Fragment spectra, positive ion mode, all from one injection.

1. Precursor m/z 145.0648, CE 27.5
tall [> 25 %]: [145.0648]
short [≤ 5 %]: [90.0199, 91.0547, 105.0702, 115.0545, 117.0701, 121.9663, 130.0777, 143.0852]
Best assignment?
Ion formula probably C10H9O+. This spectrum alone may not be enough to confirm it.
Annotated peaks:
145.0648 C10H9O+ (precursor)
117.0701 C9H9+ (loss of CO)
115.0545 C9H7+ (loss of CH2O)
91.0547 C7H7+ (loss of C3H2O)

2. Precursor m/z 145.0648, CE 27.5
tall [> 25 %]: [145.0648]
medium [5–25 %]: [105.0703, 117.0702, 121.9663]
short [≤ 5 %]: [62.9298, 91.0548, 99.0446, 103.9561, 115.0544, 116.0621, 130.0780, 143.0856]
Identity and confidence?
Ion formula probably C10H9O+. This spectrum alone may not be enough to confirm it.
Annotated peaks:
145.0648 C10H9O+ (precursor)
117.0702 C9H9+ (loss of CO)
115.0544 C9H7+ (loss of CH2O)
91.0548 C7H7+ (loss of C3H2O)

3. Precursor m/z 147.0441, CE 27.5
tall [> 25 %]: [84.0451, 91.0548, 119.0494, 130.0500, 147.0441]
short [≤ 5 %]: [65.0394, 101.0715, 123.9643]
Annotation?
Ion formula C9H7O2+; adduct and structure open.

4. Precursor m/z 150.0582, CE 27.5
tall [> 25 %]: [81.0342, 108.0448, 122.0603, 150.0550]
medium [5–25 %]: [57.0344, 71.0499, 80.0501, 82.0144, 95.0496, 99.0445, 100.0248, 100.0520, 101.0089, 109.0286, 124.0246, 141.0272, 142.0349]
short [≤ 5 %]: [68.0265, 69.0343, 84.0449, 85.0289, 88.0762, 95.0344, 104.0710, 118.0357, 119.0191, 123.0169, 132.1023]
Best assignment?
No formula scored well. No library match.

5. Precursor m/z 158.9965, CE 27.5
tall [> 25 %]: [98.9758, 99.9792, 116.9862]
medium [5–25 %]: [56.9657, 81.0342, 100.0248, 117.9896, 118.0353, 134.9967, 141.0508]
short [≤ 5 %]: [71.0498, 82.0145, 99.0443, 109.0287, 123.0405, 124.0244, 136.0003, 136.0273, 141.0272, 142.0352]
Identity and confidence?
Mass differences fit C2H2O to 116.9862, C2H4O2 to 98.9758. No formula scored well. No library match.

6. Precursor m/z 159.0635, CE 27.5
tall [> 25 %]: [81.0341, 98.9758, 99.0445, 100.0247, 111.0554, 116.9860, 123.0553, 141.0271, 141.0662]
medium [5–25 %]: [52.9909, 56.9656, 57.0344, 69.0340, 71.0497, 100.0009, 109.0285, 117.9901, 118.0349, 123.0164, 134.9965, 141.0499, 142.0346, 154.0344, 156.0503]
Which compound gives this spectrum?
Small ions: 111.0554 C5H7N2O+. No formula scored well. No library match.

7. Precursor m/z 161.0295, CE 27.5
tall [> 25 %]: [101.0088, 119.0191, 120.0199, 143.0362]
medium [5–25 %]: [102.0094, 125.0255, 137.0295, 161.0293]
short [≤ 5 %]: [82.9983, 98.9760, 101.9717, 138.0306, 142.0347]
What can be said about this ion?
Reads as magnesium adduct ion (MgC4H9O5+).

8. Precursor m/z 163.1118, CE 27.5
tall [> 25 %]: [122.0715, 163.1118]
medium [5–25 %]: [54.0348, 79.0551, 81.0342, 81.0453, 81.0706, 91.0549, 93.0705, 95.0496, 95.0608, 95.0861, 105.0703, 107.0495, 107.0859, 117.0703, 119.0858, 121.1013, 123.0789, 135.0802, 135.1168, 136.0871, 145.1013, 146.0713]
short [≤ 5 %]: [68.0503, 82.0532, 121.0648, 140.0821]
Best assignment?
Ion C11H15O+, likely [M+H]+ of C11H14O; structure open.

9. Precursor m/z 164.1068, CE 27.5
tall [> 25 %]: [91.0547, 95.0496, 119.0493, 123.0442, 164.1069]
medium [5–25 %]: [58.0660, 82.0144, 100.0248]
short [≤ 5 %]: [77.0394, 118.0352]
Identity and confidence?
Ion formula C10H14NO+; adduct and structure open.
Annotated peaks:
164.1069 C10H14NO+ (precursor)
119.0493 C8H7O+ (loss of C2H7N)
95.0496 C6H7O+ (loss of C4H7N)
91.0547 C7H7+ (loss of C3H7NO)
58.0660 C3H8N+

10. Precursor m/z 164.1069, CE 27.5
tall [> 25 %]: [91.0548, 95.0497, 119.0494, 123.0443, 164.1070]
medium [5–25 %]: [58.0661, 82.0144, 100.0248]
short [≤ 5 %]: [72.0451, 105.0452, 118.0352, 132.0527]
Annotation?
Ion C10H14NO+, likely [M+H]+ of C10H13NO; structure open.
Annotated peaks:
164.1070 C10H14NO+ (precursor)
119.0494 C8H7O+ (loss of C2H7N)
95.0497 C6H7O+ (loss of C4H7N)
91.0548 C7H7+ (loss of C3H7NO)
72.0451 C3H6NO+ (loss of C7H8)
58.0661 C3H8N+

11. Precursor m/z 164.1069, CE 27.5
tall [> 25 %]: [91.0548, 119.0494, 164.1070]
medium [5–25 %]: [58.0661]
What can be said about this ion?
Ion C10H14NO+, likely [M+H]+ of C10H13NO; structure open.
Annotated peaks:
164.1070 C10H14NO+ (precursor)
119.0494 C8H7O+ (loss of C2H7N)
91.0548 C7H7+ (loss of C3H7NO)
58.0661 C3H8N+

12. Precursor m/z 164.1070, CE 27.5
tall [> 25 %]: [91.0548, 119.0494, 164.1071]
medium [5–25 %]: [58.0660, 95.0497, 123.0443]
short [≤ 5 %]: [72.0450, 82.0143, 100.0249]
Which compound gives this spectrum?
Ion C10H14NO+, likely [M+H]+ of C10H13NO; structure open.
Annotated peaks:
164.1071 C10H14NO+ (precursor)
119.0494 C8H7O+ (loss of C2H7N)
95.0497 C6H7O+ (loss of C4H7N)
91.0548 C7H7+ (loss of C3H7NO)
58.0660 C3H8N+

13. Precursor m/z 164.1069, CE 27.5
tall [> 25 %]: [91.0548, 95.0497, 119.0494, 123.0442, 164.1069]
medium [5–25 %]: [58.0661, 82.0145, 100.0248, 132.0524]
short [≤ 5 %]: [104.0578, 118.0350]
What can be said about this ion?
Ion C10H14NO+, likely [M+H]+ of C10H13NO; structure open.
Annotated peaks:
164.1069 C10H14NO+ (precursor)
119.0494 C8H7O+ (loss of C2H7N)
95.0497 C6H7O+ (loss of C4H7N)
91.0548 C7H7+ (loss of C3H7NO)
58.0661 C3H8N+

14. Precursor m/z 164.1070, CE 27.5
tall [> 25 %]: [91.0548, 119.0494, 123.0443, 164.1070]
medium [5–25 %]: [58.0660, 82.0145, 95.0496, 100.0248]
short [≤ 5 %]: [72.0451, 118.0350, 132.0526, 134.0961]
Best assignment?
Ion C10H14NO+, likely [M+H]+ of C10H13NO; structure open.
Annotated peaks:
164.1070 C10H14NO+ (precursor)
119.0494 C8H7O+ (loss of C2H7N)
95.0496 C6H7O+ (loss of C4H7N)
91.0548 C7H7+ (loss of C3H7NO)
58.0660 C3H8N+

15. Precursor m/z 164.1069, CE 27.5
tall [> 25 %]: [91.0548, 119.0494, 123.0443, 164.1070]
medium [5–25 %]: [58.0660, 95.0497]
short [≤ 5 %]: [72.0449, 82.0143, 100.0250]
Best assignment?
Ion C10H14NO+, likely [M+H]+ of C10H13NO; structure open.
Annotated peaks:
164.1070 C10H14NO+ (precursor)
119.0494 C8H7O+ (loss of C2H7N)
95.0497 C6H7O+ (loss of C4H7N)
91.0548 C7H7+ (loss of C3H7NO)
58.0660 C3H8N+

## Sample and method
Species named by the depositors: Taxus wallichiana var. chinensis
Mass spectrometer: Q Exactive
Study: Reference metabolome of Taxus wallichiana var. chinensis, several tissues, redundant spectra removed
